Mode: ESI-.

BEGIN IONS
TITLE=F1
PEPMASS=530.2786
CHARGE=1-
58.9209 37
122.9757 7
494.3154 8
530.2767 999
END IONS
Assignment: Best ion formula, uncertain: C26H44NO8S-. A better scan would help confirm this. Eluted at 4.2 min. CE 30.

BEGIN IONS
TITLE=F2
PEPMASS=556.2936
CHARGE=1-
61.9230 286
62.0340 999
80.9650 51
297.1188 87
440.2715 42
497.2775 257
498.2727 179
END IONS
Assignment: Best ion formula, uncertain: C28H46NO8S-. A better scan would help confirm this. Much of the strong signal is not assigned to this ion. Eluted at 4.2 min. CE 30.

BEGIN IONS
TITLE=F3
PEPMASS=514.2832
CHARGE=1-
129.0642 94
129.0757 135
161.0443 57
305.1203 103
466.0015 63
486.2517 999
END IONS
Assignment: Best ion formula, uncertain: C26H44NO7S-. A better scan would help confirm this. Confidence 0.87. Eluted at 4.1 min. CE 30.
Fragment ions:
161.0443 C6H9O5-
486.2517 C24H40NO7S- loss of C2H4

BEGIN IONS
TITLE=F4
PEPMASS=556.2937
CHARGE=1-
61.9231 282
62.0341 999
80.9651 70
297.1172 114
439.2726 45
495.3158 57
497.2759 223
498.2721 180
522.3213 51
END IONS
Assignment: Best ion formula, uncertain: C28H46NO8S-. A better scan would help confirm this. Much of the strong signal is not assigned to this ion. Eluted at 4.2 min. CE 30.

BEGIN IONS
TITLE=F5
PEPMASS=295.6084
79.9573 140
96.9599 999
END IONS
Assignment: Reads as inorganic or metal-containing ion. Confidence 0.80. Eluted at 4.1 min. CE 30.

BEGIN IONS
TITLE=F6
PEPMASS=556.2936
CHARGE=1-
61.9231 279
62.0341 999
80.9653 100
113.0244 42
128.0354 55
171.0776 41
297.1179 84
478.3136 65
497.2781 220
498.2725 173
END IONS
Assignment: Best ion formula, uncertain: C28H46NO8S-. A better scan would help confirm this. Much of the strong signal is not assigned to this ion. Eluted at 4.2 min. CE 30.

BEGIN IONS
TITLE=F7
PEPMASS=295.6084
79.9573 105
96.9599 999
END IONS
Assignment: Reads as inorganic or metal-containing ion. Confidence 0.80. Eluted at 4.2 min. CE 30.

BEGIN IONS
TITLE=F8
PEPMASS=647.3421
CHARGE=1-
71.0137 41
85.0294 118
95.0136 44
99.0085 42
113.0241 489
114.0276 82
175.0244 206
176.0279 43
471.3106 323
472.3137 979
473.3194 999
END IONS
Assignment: The ion is C35H51O11-. Much of the strong signal is not assigned to this ion. Eluted at 4.2 min. CE 30.

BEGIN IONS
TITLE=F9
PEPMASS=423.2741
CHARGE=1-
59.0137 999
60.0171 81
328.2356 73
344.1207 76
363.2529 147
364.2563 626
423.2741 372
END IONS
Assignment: Best ion formula, uncertain: C24H39O6-. Confidence 0.78. Eluted at 4.1 min. CE 30.
Fragment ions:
59.0137 C2H3O2-
363.2529 C22H35O4- loss of C2H4O2
423.2741 C24H39O6- precursor

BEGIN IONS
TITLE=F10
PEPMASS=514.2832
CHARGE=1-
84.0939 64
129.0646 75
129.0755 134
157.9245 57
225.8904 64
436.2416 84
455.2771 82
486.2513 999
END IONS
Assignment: Best ion formula, uncertain: C26H44NO7S-. A better scan would help confirm this. Confidence 0.82. Eluted at 4.2 min. CE 30.
Fragment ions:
486.2513 C24H40NO7S- loss of C2H4

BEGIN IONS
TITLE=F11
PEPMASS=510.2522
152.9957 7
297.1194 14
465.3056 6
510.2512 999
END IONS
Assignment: Best ion formula, uncertain: C26H40NO7S-. Another ion of the same compound would help confirm this. Eluted at 4.1 min. CE 30.

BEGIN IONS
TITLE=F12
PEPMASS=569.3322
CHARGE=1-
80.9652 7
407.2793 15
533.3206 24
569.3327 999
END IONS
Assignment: Best ion formula, uncertain: C30H49O10-. A better scan would help confirm this. Eluted at 4.1 min. CE 30.

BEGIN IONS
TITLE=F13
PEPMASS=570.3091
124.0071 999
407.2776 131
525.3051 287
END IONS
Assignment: Best ion formula, uncertain: C29H48NO8S-. A better scan would help confirm this. Confidence 0.88. The spectrum may be mixed. Eluted at 4.2 min. CE 30.
Fragment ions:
124.0071 C2H6NO3S-
407.2776 C28H39S-

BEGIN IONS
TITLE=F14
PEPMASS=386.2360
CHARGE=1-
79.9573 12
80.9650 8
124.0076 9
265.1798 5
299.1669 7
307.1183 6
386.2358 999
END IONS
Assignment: A weak lead: FA 18:2 amide of taurine, C20H37NO4S, [M-H]-. Confidence 0.57. Eluted at 4.1 min. CE 30.
Fragment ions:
80.9650 HO3S-
124.0076 C2H6NO3S-
265.1798 C16H25O3-
386.2358 C20H36NO4S- precursor

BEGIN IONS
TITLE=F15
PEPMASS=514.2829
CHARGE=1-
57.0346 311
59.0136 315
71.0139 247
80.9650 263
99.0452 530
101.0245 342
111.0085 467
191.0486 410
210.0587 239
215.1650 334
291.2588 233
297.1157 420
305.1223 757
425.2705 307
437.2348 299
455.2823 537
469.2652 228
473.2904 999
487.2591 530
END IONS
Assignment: Best ion formula, uncertain: C26H44NO7S-. A better scan would help confirm this. Confidence 0.87. Eluted at 4.1 min. CE 30.
Fragment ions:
57.0346 C3H5O-
59.0136 C2H3O2-
71.0139 C3H3O2-
80.9650 HO3S-
99.0452 C5H7O2-
101.0245 C4H5O3-
111.0085 C5H3O3-
210.0587 C10H12NO2S-
215.1650 C12H23O3-
297.1157 C15H21O4S-
437.2348 C24H37O5S- loss of C2H7NO2
455.2823 C25H43O5S- loss of CHNO2
487.2591 C24H41NO7S-•

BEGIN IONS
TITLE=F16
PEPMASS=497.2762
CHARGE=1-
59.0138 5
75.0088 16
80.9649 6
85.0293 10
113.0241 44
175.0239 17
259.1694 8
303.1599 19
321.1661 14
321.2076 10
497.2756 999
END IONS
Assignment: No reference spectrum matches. No confident formula. Fragments with one fitting formula: 113.0241 C5H5O3-, 85.0293 C4H5O2-, 75.0088 C2H3O3-, 59.0138 C2H3O2-. Eluted at 4.1 min. CE 30.

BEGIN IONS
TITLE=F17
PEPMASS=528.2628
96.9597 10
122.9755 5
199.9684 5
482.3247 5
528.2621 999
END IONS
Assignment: Best ion formula, uncertain: C26H42NO8S-. Class: Steroids and steroid derivatives. A better scan would help confirm this. Confidence 0.80. Eluted at 4.1 min. CE 30.
Fragment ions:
96.9597 HO4S-
122.9755 C2H3O4S-
528.2621 C26H42NO8S- precursor

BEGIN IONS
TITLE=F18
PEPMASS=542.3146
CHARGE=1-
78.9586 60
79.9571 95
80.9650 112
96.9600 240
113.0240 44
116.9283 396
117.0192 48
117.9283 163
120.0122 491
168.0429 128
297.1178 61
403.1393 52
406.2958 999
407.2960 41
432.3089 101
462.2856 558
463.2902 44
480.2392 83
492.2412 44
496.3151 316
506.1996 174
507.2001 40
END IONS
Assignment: Best ion formula, uncertain: C28H48NO7S-. Confidence 0.59. Eluted at 4.2 min. CE 30.
Fragment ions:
80.9650 HO3S-
96.9600 HO4S-
113.0240 C5H5O3-
117.0192 C4H5O4-
120.0122 C3H6NO2S-
168.0429 C8H8O4-•
406.2958 C24H40NO4-
462.2856 C26H40NO6- loss of C2H8OS

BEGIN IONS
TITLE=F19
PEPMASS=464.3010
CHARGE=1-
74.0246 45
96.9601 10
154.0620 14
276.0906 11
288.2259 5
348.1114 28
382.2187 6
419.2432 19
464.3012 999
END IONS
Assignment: Best ion formula, uncertain: C26H42NO6-. A better scan would help confirm this. Eluted at 4.2 min. CE 30.

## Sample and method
Source: Mus musculus
Instrument: Thermo Orbitrap Exploris 120
Preparation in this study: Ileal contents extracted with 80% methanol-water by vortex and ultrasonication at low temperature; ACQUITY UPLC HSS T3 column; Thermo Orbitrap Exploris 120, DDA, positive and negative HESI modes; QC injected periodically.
Material: ileal contents
Treatment: sodium fluoride (gavage)
Extract: 80% methanol-water
Dose: 24 mg/kg
Time: 8 weeks
Strain: C57BL/6J
Study: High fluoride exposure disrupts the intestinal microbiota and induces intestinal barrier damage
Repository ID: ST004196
